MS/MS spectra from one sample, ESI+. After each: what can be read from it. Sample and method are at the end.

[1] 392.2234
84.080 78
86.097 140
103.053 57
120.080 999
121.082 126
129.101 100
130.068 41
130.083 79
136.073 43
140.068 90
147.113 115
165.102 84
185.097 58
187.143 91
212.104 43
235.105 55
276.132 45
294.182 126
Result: Small ions: 120.080 C8H10N+, 103.053 C8H7+, 86.097 C5H12N+, 84.080 C5H10N+. Observed at 3.3 min.

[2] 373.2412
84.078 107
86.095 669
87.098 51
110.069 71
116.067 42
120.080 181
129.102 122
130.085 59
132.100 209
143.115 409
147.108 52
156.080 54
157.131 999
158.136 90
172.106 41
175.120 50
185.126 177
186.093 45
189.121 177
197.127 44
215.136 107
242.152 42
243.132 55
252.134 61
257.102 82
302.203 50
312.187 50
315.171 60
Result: Small ions: 156.080 C11H10N+, 129.102 C6H13N2O+, 120.080 C8H10N+, 86.095 C5H12N+. Observed at 3.1 min.

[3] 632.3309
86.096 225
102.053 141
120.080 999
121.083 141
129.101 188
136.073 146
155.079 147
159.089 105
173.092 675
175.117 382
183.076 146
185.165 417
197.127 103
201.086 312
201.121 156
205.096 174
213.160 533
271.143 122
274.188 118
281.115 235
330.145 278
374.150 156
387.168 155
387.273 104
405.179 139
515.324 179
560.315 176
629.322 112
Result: Small ions: 120.080 C8H10N+, 86.096 C5H12N+. Observed at 3.5 min.

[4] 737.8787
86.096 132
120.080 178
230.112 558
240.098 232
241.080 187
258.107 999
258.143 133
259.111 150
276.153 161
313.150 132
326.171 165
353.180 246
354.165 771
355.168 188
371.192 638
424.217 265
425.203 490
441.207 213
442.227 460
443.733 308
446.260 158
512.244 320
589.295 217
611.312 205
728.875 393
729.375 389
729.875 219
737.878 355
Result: Small ions: 120.080 C8H10N+, 86.096 C5H12N+. Observed at 3.2 min.

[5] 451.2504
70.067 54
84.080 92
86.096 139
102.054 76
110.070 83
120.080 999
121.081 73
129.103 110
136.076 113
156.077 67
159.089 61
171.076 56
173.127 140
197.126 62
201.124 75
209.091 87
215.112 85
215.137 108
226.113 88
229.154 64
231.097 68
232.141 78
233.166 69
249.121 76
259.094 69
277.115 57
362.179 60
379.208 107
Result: Small ions: 120.080 C8H10N+, 110.070 C5H8N3+, 102.054 C4H8NO2+, 86.096 C5H12N+, 84.080 C5H10N+. Observed at 3.6 min.

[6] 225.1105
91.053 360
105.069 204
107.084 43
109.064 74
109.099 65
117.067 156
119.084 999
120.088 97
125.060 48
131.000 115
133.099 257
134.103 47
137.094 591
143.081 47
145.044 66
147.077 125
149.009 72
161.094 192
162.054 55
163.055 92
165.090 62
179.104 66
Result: Mass differences fit CH2O2 + H2O to 161.094. Small ions: 119.084 C9H11+, 105.069 C8H9+, 91.053 C7H7+. Observed at 3.0 min.

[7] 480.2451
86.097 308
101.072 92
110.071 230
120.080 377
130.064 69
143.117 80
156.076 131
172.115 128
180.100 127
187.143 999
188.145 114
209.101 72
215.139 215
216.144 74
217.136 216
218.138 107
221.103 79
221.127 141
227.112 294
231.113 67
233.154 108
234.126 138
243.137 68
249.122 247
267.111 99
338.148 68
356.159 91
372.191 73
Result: Small ions: 143.117 C7H15N2O+, 130.064 C9H8N+, 120.080 C8H10N+. Observed at 3.5 min.

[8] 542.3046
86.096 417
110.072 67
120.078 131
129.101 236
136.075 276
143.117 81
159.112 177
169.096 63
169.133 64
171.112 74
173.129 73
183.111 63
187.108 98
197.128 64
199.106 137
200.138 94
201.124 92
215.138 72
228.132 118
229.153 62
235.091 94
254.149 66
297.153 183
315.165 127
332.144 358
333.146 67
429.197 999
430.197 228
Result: Small ions: 169.133 C9H17N2O+, 136.075 C8H10NO+, 86.096 C5H12N+. Observed at 3.2 min.

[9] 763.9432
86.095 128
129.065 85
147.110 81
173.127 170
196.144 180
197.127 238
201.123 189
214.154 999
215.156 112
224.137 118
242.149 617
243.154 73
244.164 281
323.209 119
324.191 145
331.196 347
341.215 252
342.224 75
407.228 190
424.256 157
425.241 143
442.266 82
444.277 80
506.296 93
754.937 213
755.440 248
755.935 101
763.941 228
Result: Small ions: 129.065 C5H9N2O2+, 86.095 C5H12N+. Observed at 3.6 min.

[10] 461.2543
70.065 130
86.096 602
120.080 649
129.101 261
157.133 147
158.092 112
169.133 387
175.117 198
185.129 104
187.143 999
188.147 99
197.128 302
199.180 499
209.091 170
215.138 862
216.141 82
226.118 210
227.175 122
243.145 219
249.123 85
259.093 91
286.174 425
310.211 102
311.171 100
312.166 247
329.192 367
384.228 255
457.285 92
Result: Small ions: 169.133 C9H17N2O+, 157.133 C8H17N2O+, 120.080 C8H10N+, 86.096 C5H12N+, 70.065 C4H8N+. Observed at 3.5 min.

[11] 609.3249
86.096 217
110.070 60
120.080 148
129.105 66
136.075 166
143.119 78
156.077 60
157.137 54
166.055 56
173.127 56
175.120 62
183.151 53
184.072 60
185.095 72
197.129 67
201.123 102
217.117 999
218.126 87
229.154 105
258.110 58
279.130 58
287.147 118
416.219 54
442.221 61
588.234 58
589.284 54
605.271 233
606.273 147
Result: Small ions: 136.075 C8H10NO+, 120.080 C8H10N+, 110.070 C5H8N3+, 86.096 C5H12N+. Observed at 3.5 min.

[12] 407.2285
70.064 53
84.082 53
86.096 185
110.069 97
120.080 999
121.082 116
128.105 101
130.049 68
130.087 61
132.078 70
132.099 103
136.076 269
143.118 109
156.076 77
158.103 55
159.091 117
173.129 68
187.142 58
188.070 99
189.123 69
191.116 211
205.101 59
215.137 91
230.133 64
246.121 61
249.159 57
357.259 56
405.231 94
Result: Ion formula probably C20H31N4O5+. Observed at 3.4 min.
Fragment ions: 70.064 C4H8N+; 86.096 C5H12N+; 120.080 C8H10N+; 128.105 C7H14NO+; 130.049 C5H8NO3+; 136.076 C8H10NO+; 156.076 C6H10N3O2+; 159.091 C10H11N2+; 187.142 C9H19N2O2+; 188.070 C11H10NO2+; 189.123 C8H17N2O3+; 191.116 C11H15N2O+; 205.101 C16H13+; 215.137 C10H19N2O3+; 246.121 C13H16N3O2+; 249.159 C14H21N2O2+

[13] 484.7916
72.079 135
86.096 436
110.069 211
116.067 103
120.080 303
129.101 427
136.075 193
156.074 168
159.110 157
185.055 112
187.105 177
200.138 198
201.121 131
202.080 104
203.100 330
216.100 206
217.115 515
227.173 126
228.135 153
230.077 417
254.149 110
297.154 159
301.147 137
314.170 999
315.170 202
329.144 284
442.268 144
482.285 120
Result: Small ions: 136.075 C8H10NO+, 120.080 C8H10N+, 86.096 C5H12N+. Observed at 3.2 min.

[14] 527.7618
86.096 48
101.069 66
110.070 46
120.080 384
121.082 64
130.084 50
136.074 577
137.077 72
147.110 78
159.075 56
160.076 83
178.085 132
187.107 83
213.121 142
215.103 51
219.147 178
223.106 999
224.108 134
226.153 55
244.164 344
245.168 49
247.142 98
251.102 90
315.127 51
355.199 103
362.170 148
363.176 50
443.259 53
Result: Small ions: 159.075 C6H11N2O3+, 120.080 C8H10N+. Observed at 2.9 min.

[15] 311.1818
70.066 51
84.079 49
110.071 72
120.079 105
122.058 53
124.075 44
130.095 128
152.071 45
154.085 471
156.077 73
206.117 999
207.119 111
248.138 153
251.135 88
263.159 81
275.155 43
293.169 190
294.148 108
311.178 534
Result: Mass differences fit H2O to 293.169. Observed at 2.9 min.

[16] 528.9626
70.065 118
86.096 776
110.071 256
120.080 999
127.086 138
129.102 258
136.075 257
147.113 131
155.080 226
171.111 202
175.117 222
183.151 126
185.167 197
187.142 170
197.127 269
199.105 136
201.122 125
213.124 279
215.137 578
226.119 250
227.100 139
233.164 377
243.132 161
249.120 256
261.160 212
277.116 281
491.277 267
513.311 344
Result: Small ions: 136.075 C8H10NO+, 129.102 C6H13N2O+, 127.086 C6H11N2O+, 120.080 C8H10N+, 86.096 C5H12N+, 70.065 C4H8N+. Observed at 3.3 min.

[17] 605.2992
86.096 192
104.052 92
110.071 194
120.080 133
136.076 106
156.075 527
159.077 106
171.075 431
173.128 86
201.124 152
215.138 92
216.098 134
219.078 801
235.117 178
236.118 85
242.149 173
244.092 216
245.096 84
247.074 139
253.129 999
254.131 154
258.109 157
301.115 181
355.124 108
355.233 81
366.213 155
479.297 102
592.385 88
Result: Small ions: 171.075 C7H11N2O3+, 156.075 C6H10N3O2+, 120.080 C8H10N+, 86.096 C5H12N+. Observed at 3.6 min.

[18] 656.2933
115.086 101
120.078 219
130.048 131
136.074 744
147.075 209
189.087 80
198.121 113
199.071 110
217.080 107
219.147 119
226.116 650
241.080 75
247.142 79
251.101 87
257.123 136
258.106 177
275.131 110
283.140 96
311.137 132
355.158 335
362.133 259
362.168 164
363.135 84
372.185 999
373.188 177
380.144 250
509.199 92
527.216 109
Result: Small ions: 147.075 C5H11N2O3+, 130.048 C5H8NO3+, 115.086 C5H11N2O+. Observed at 3.1 min.

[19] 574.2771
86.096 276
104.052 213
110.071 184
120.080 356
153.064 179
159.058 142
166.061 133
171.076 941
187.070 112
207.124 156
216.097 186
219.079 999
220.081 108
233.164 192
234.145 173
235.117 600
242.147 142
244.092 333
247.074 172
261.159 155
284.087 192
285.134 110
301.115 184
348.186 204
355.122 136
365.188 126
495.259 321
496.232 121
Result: Small ions: 120.080 C8H10N+, 86.096 C5H12N+. Observed at 3.7 min.

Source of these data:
Source: Mus musculus
MS platform: maXis
Study design: Untargeted LC-MS/MS metabolomics of mouse samples in a study of e-cigarette vapor exposure.
Method: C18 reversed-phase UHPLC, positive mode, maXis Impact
Extract: methanol
Study: SEED - - E-cig
